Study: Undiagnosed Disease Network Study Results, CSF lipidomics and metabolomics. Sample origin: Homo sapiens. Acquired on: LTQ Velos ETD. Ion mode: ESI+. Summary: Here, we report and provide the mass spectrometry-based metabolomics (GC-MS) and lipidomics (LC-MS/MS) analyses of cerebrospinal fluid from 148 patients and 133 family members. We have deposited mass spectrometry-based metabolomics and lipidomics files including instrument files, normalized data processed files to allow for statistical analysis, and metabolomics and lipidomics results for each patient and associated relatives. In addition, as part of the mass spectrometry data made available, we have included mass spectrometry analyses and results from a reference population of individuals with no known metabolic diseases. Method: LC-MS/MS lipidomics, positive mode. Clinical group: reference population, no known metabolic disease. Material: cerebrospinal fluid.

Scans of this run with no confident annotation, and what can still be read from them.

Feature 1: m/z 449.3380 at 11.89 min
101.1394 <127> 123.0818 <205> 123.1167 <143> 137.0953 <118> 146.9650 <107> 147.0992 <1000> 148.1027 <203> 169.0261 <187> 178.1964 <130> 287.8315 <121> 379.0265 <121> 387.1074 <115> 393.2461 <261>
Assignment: Ion formula probably C26H45N2O4+. A better scan would help confirm this.

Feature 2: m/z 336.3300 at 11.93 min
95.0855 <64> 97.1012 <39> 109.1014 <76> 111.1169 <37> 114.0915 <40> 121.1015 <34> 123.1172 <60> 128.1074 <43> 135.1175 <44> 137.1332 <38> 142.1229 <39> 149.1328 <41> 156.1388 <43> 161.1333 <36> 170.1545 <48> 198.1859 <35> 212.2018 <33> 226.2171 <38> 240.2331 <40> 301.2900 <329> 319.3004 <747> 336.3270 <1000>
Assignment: Fragments with one fitting formula: 135.1175 C10H15+, 128.1074 C7H14NO+, 123.1172 C9H15+, 114.0915 C6H12NO+, 111.1169 C8H15+, 109.1014 C8H13+, 97.1012 C7H13+, 95.0855 C7H11+. No formula scored well. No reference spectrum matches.

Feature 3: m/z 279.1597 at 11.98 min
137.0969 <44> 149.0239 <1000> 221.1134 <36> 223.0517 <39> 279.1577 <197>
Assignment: C16H23O4+; most likely C16H22O4 as [M+H]+. No structure assigned. Likely class: Benzene and substituted derivatives. A better scan would help confirm this. (p = 0.90).
Peaks: 137.0969: C9H13O+; 149.0239: C8H5O3+; 279.1577: precursor
Candidates for C16H22O4 [M+H]+, with the chance of each: Dibutyl phthalate, CCCCOC(=O)c1ccccc1C(=O)OCCCC, p=0.34; Diisobutyl phthalate, CC(C)COC(=O)c1ccccc1C(=O)OCC(C)C, p=0.06; Octyl hydrogen phthalate, CCCCCCCCOC(=O)c1ccccc1C(=O)O, p=0.05; not listed, p=0.55

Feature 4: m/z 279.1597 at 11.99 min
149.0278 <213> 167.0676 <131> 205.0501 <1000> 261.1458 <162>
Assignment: Ion formula probably C16H23O4+. A better scan would help confirm this. Much of the strong signal is not assigned to this ion.

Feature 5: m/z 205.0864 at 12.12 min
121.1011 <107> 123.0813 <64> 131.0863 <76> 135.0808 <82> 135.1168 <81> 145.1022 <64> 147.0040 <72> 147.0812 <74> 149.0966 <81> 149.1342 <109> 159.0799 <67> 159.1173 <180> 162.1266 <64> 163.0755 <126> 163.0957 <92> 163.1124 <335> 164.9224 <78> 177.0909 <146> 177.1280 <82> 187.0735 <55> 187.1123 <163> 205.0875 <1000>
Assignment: Ion formula probably C12H13O3+. A better scan would help confirm this.

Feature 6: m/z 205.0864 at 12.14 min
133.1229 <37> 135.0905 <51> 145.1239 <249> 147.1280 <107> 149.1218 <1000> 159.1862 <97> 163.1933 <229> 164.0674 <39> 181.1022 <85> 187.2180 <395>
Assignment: Ion formula probably C12H13O3+. A better scan would help confirm this. Much of the strong signal is not assigned to this ion.

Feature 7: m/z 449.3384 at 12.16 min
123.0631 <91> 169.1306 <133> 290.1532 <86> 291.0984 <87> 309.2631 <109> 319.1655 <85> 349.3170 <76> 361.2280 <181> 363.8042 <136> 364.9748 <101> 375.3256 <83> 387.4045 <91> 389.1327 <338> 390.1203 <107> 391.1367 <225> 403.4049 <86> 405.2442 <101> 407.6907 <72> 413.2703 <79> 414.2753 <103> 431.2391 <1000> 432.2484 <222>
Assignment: Ion formula probably C26H45N2O4+. A better scan would help confirm this.

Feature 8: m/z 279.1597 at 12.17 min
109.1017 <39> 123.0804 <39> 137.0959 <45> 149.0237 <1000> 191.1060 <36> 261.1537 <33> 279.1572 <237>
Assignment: Tentatively Dibutyl phthalate, CCCCOC(=O)c1ccccc1C(=O)OCCCC or a related isomer (C16H22O4, [M+H]+). (p = 0.51).
Peaks: 137.0959: C9H13O+; 149.0237: C8H5O3+; 279.1572: precursor
Candidates for C16H22O4 [M+H]+, with the chance of each: Dibutyl phthalate, CCCCOC(=O)c1ccccc1C(=O)OCCCC, p=0.51; Diisobutyl phthalate, CC(C)COC(=O)c1ccccc1C(=O)OCC(C)C, p=0.07; MEHP, CCCCC(CC)COC(=O)c1ccccc1C(=O)O, p=0.05; not listed, p=0.37

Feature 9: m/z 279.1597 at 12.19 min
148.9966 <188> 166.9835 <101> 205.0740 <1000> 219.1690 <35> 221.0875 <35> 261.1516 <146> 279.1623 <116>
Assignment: Ion formula C16H23O4+; adduct and structure open. A better scan would help confirm this. Much of the strong signal is not assigned to this ion.

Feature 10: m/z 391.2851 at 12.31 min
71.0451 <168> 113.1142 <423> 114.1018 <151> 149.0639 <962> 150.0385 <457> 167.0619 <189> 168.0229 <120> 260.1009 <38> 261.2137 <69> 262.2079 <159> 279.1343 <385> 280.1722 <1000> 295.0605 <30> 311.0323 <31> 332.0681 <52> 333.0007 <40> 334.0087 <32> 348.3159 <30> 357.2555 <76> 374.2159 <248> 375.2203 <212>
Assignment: Ion formula probably C24H39O4+. A better scan would help confirm this. Much of the strong signal is not assigned to this ion.

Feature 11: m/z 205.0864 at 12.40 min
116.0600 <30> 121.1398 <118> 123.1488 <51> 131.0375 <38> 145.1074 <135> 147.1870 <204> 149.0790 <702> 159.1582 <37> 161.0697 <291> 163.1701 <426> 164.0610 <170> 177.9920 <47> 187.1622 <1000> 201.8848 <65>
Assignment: Ion formula probably C12H13O3+. A better scan would help confirm this. Much of the strong signal is not assigned to this ion.

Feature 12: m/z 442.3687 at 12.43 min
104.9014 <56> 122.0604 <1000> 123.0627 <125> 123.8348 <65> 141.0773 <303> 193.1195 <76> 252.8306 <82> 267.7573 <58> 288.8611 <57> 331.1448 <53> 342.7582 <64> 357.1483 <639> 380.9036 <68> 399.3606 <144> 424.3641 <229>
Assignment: Fragments with one fitting formula: 141.0773 C5H9N4O+, 122.0604 C7H8NO+. No formula scored well. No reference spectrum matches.

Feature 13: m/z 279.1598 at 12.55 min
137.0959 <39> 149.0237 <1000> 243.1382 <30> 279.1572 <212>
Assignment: Tentatively Dibutyl phthalate, CCCCOC(=O)c1ccccc1C(=O)OCCCC or a related isomer (C16H22O4, [M+H]+). (p = 0.51).
Peaks: 149.0237: C8H5O3+; 279.1572: precursor
Candidates for C16H22O4 [M+H]+, with the chance of each: Dibutyl phthalate, CCCCOC(=O)c1ccccc1C(=O)OCCCC, p=0.51; Diisobutyl phthalate, CC(C)COC(=O)c1ccccc1C(=O)OCC(C)C, p=0.07; MEHP, CCCCC(CC)COC(=O)c1ccccc1C(=O)O, p=0.05; not listed, p=0.37

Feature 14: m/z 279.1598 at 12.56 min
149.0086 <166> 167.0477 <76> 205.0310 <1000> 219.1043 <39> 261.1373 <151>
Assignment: Ion formula C16H23O4+; adduct and structure open. A better scan would help confirm this. Much of the strong signal is not assigned to this ion.

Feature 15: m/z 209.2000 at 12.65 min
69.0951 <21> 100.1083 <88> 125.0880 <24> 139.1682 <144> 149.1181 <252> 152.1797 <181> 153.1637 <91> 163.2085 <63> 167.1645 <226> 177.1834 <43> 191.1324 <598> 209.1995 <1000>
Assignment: Fragments with one fitting formula: 153.1637 C11H21+. No formula scored well. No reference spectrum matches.

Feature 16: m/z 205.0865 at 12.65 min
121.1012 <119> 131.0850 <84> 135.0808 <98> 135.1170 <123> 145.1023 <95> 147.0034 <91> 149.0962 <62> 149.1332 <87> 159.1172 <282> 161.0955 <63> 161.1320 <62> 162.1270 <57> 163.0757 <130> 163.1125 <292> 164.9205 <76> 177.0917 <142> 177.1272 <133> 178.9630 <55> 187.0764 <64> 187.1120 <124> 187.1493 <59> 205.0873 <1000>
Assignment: Ion formula probably C12H13O3+. A better scan would help confirm this.

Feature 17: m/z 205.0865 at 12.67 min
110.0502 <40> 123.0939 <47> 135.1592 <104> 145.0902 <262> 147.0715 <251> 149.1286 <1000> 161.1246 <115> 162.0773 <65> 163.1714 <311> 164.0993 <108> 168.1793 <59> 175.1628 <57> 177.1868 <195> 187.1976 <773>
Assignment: Ion formula probably C12H13O3+. A better scan would help confirm this. Much of the strong signal is not assigned to this ion.

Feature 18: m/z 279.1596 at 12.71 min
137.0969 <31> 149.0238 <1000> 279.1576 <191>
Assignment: Tentatively Dibutyl phthalate, CCCCOC(=O)c1ccccc1C(=O)OCCCC or a related isomer (C16H22O4, [M+H]+). Likely class: Benzene and substituted derivatives. (p = 0.52).
Peaks: 149.0238: C8H5O3+; 279.1576: precursor
Candidates for C16H22O4 [M+H]+, with the chance of each: Dibutyl phthalate, CCCCOC(=O)c1ccccc1C(=O)OCCCC, p=0.52; Diisobutyl phthalate, CC(C)COC(=O)c1ccccc1C(=O)OCC(C)C, p=0.05; MEHP, CCCCC(CC)COC(=O)c1ccccc1C(=O)O, p=0.03; Octyl hydrogen phthalate, CCCCCCCCOC(=O)c1ccccc1C(=O)O, p=0.03; not listed, p=0.37

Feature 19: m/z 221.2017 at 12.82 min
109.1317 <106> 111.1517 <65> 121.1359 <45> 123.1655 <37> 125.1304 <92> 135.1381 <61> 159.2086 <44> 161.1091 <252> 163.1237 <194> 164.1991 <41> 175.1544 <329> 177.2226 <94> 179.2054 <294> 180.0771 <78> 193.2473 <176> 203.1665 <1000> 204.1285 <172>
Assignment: Ion formula probably C14H25N2+.

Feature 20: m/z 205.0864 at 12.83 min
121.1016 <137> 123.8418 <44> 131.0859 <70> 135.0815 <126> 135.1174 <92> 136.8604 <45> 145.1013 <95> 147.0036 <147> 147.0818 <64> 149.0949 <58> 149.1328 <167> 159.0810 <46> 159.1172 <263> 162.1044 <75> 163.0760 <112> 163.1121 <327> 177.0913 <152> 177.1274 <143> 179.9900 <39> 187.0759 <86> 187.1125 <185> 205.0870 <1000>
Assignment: Ion formula probably C12H13O3+. A better scan would help confirm this.

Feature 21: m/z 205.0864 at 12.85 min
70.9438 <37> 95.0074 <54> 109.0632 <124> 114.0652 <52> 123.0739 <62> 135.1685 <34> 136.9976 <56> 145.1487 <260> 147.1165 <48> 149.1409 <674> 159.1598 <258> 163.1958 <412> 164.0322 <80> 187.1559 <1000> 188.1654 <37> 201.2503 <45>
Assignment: Ion formula probably C12H13O3+. A better scan would help confirm this. Much of the strong signal is not assigned to this ion.

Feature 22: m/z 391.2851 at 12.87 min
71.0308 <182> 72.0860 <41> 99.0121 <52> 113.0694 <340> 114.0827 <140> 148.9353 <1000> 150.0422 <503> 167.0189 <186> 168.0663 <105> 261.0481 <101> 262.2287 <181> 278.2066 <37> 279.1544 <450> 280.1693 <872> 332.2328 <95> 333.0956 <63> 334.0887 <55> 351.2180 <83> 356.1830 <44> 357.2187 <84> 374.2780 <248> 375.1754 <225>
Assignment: Ion formula probably C24H39O4+. Much of the strong signal is not assigned to this ion.
